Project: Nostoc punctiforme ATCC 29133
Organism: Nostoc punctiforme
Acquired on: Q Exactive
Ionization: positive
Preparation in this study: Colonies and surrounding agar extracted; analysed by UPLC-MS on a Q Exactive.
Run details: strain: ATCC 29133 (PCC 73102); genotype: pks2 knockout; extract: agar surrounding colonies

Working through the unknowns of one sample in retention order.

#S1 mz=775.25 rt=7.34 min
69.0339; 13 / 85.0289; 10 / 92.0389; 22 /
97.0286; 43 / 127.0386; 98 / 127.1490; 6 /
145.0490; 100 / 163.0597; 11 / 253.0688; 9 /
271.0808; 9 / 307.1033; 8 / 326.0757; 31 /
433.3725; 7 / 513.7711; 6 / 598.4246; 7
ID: Small ions: 127.1490 C9H19+, 97.0286 C5H5O2+, 85.0289 C4H5O2+, 69.0339 C4H5O+.

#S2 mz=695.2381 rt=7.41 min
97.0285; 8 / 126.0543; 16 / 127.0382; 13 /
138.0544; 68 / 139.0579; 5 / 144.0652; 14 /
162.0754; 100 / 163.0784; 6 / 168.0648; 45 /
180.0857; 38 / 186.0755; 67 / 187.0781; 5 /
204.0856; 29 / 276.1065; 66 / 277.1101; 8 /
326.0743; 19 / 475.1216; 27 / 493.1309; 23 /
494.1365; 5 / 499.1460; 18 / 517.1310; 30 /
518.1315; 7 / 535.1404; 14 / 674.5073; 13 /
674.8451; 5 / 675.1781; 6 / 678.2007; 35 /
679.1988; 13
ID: Small ions: 144.0652 C6H10NO3+, 97.0285 C5H5O2+.

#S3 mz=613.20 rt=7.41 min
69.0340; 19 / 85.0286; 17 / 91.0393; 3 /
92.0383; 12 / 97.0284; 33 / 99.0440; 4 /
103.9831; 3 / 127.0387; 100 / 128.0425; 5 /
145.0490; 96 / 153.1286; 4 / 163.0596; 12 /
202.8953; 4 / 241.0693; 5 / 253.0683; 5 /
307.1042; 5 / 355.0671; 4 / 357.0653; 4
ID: Small ions: 85.0286 C4H5O2+, 69.0340 C4H5O+.

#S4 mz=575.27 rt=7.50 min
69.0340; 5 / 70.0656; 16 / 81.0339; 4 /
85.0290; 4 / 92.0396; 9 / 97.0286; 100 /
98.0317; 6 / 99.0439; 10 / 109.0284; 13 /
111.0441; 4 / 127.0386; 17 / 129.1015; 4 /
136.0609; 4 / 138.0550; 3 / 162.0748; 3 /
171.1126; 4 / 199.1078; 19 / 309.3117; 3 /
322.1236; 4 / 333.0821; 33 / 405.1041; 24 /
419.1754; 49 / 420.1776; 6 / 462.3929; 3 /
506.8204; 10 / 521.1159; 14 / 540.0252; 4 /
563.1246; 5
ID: Small ions: 97.0286 C5H5O2+, 70.0656 C4H8N+. Commonly read as 70.0656 (proline immonium), though other structures fit.

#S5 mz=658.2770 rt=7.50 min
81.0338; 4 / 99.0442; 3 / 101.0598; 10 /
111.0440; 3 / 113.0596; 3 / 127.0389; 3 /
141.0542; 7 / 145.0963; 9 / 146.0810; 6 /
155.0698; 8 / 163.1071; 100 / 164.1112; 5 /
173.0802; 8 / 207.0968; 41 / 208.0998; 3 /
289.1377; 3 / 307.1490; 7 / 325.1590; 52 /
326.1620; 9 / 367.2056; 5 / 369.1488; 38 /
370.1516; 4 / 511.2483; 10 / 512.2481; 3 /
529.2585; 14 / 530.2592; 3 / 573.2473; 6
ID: Small ions: 146.0810 C6H12NO3+, 101.0598 C5H9O2+.

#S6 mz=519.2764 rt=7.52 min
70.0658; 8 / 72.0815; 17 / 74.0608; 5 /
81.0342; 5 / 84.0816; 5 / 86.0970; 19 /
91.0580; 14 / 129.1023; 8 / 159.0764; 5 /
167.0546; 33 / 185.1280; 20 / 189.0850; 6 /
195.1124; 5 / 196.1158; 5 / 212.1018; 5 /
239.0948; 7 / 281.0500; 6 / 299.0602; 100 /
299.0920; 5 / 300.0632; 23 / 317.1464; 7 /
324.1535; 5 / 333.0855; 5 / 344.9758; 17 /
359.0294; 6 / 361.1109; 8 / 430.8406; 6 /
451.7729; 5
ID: Small ions: 159.0764 C6H11N2O3+, 86.0970 C5H12N+, 84.0816 C5H10N+, 74.0608 C3H8NO+, 72.0815 C4H10N+, 70.0658 C4H8N+. Commonly read as 86.0970 (leucine or isoleucine immonium), though other structures fit.

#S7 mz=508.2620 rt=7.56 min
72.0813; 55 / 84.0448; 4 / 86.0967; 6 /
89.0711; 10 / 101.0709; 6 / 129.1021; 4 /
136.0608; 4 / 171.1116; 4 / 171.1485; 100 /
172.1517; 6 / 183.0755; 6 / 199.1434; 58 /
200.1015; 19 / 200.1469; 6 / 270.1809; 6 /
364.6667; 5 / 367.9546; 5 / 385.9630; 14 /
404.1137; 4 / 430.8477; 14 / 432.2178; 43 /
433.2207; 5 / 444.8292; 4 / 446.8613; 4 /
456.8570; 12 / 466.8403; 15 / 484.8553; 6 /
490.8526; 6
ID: Small ions: 101.0709 C4H9N2O+, 89.0711 C3H9N2O+, 86.0967 C5H12N+, 72.0813 C4H10N+.

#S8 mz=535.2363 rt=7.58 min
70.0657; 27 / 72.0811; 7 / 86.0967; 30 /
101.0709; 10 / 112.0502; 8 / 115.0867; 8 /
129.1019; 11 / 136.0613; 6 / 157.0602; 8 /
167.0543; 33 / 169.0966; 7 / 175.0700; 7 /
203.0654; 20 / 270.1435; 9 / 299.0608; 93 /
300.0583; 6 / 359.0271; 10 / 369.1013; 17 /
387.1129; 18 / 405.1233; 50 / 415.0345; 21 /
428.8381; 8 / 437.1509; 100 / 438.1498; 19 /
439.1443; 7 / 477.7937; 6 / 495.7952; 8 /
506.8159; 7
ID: Small ions: 115.0867 C5H11N2O+, 112.0502 C4H6N3O+, 101.0709 C4H9N2O+, 86.0967 C5H12N+, 72.0811 C4H10N+, 70.0657 C4H8N+. Commonly read as 86.0967 (leucine or isoleucine immonium), 70.0657 (proline immonium), though other structures fit.

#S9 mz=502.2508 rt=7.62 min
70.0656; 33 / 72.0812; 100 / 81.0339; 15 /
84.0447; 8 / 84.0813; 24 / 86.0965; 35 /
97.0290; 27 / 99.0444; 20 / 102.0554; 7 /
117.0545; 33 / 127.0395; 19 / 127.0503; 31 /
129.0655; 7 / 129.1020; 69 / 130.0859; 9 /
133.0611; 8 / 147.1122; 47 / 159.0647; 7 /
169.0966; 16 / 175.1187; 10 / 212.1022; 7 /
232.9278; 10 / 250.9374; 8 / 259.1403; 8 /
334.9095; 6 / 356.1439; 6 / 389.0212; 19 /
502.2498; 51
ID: Small ions: 129.0655 C5H9N2O2+, 127.0503 C5H7N2O2+, 127.0395 C6H7O3+, 117.0545 C5H9O3+, 102.0554 C4H8NO2+, 99.0444 C5H7O2+, 97.0290 C5H5O2+, 86.0965 C5H12N+, 84.0813 C5H10N+, 84.0447 C4H6NO+, 81.0339 C5H5O+, 72.0812 C4H10N+, 70.0656 C4H8N+. Commonly read as 86.0965 (leucine or isoleucine immonium), 84.0813 (lysine or pipecolate immonium), 70.0656 (proline immonium), though other structures fit.

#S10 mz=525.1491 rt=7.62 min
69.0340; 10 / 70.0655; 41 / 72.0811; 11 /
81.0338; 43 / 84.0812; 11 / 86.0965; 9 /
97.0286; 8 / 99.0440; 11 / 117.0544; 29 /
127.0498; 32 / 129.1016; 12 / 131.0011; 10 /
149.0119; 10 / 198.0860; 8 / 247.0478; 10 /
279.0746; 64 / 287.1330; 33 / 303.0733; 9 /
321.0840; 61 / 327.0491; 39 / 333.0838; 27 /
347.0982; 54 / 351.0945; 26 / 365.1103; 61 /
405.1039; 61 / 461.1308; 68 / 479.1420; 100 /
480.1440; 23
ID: Small ions: 127.0498 C5H7N2O2+, 117.0544 C5H9O3+, 97.0286 C5H5O2+, 86.0965 C5H12N+, 84.0812 C5H10N+, 81.0338 C5H5O+, 72.0811 C4H10N+, 70.0655 C4H8N+, 69.0340 C4H5O+. Commonly read as 70.0655 (proline immonium), though other structures fit.

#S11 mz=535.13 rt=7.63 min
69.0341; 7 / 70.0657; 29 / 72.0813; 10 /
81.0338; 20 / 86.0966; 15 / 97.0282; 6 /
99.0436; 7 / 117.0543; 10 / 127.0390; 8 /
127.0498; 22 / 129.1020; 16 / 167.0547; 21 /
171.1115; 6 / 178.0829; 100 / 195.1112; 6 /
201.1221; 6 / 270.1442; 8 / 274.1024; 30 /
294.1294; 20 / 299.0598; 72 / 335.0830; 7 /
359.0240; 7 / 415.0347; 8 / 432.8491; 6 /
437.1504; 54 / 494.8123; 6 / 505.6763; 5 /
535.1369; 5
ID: Small ions: 127.0498 C5H7N2O2+, 117.0543 C5H9O3+, 86.0966 C5H12N+, 81.0338 C5H5O+, 72.0813 C4H10N+, 70.0657 C4H8N+, 69.0341 C4H5O+. Commonly read as 70.0657 (proline immonium), though other structures fit.

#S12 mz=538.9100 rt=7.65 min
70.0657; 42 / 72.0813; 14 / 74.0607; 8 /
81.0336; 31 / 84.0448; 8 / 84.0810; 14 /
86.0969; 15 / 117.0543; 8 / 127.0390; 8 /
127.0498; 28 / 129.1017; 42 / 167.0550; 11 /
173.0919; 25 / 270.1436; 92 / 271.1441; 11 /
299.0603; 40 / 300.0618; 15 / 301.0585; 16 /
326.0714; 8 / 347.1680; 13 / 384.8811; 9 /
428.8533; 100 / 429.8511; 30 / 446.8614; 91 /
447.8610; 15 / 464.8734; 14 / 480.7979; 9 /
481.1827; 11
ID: Likely inorganic or metal-containing ion. A better scan would help confirm this.

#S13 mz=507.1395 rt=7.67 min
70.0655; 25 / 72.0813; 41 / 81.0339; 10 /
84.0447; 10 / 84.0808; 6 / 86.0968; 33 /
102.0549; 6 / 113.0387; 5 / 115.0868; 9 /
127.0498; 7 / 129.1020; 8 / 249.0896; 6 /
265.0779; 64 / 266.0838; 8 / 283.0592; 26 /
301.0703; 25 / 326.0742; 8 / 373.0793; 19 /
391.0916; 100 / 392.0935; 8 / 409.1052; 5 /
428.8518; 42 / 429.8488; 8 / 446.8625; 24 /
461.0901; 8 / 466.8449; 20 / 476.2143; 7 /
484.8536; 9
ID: Small ions: 127.0498 C5H7N2O2+, 115.0868 C5H11N2O+, 113.0387 C9H5+, 102.0549 C4H8NO2+, 86.0968 C5H12N+, 84.0808 C5H10N+, 84.0447 C4H6NO+, 81.0339 C5H5O+, 72.0813 C4H10N+, 70.0655 C4H8N+. Commonly read as 86.0968 (leucine or isoleucine immonium), 70.0655 (proline immonium), though other structures fit.

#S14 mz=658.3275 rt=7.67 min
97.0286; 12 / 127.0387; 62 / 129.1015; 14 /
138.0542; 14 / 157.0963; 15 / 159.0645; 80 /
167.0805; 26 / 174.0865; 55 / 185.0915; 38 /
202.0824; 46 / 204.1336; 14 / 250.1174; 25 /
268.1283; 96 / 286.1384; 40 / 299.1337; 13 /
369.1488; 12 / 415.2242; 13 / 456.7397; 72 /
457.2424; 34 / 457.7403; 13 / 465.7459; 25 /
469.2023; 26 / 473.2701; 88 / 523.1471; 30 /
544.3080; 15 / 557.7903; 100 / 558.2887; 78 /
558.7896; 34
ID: Small ions: 97.0286 C5H5O2+.

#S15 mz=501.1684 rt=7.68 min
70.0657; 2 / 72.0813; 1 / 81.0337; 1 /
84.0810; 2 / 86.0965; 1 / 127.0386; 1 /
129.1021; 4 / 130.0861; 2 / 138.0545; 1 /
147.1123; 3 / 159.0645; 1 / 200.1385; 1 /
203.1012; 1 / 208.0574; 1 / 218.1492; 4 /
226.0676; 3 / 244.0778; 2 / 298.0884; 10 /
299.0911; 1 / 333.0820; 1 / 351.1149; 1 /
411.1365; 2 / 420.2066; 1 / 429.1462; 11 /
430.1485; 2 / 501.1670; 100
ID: Small ions: 86.0965 C5H12N+, 84.0810 C5H10N+, 81.0337 C5H5O+, 72.0813 C4H10N+, 70.0657 C4H8N+. Commonly read as 84.0810 (lysine or pipecolate immonium), 70.0657 (proline immonium), though other structures fit.
